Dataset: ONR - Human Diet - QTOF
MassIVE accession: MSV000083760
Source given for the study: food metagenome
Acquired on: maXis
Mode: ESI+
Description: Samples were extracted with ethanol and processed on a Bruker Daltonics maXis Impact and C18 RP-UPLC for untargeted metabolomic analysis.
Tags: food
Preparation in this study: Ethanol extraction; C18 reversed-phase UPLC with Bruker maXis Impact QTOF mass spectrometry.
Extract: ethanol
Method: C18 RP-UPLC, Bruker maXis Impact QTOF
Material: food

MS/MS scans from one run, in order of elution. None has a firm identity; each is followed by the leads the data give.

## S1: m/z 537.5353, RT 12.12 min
282.280 ... 999 (C18H36NO+),
283.283 ... 189,
299.306 ... 181 (C18H39N2O+),
281.295 ... 152 (C18H37N2+),
300.308 ... 41,
537.534 ... 29 (C34H69N2O2+ (precursor)),
284.286 ... 20,
254.248 ... 11,
310.310 ... 11
ID: Tentatively N-[2-(hexadecanoylamino)ethyl]hexadecanamide, CCCCCCCCCCCCCCCC(=O)NCCNC(=O)CCCCCCCCCCCCCCC or a related isomer (C34H68N2O2, [M+H]+). Likely class: Fatty Acyls.
Ranked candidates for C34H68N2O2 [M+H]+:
  0.68 N-[2-(hexadecanoylamino)ethyl]hexadecanamide, CCCCCCCCCCCCCCCC(=O)NCCNC(=O)CCCCCCCCCCCCCCC
  0.32 not listed

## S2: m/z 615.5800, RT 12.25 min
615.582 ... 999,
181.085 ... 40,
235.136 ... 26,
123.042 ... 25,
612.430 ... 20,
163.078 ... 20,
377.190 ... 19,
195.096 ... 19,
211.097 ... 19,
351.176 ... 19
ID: Composition C38H76N2NaO2+; not identified further. This ion alone may not settle the call.

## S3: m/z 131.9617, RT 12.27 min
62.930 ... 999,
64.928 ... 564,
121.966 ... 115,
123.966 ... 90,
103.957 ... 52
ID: Likely inorganic or metal-containing ion.

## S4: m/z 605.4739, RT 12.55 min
605.474 ... 999 (C35H66NaO6+ (precursor)),
383.314 ... 239 (C21H44NaO4+),
405.298 ... 185 (C23H42NaO4+),
439.378 ... 131 (C27H51O4+),
603.406 ... 122,
603.446 ... 114,
384.322 ... 80,
127.114 ... 70,
461.364 ... 69,
223.091 ... 68
ID: Best ion formula, uncertain: C35H66NaO6+. This scan alone may not settle the call.

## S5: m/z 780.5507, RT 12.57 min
184.073 ... 999,
780.551 ... 362 (C42H80NNaO8P+ (precursor)),
146.982 ... 341 (C2H5NaO4P+),
597.490 ... 301 (C39H65O4+),
721.480 ... 224 (C39H71NaO8P+ loss of C3H9N),
575.501 ... 121 (C35H68NaO4+),
598.487 ... 103,
722.470 ... 73,
185.077 ... 59,
86.096 ... 54 (C5H12N+)
ID: Best ion formula, uncertain: C42H80NNaO8P+. Likely class: Glycerophospholipids.

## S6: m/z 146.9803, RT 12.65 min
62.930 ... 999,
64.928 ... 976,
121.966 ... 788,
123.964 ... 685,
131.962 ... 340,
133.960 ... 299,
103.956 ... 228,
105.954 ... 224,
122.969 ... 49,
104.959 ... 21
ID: Likely inorganic or metal-containing ion.

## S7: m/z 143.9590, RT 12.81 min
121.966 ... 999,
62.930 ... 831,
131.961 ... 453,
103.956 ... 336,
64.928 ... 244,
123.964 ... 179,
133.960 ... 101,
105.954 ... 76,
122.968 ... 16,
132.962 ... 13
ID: Likely inorganic or metal-containing ion.

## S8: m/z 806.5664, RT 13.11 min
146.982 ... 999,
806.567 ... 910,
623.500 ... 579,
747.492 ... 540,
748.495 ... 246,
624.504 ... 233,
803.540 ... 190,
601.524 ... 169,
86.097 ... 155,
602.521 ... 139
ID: Best ion formula, uncertain: C46H81NO8P+.
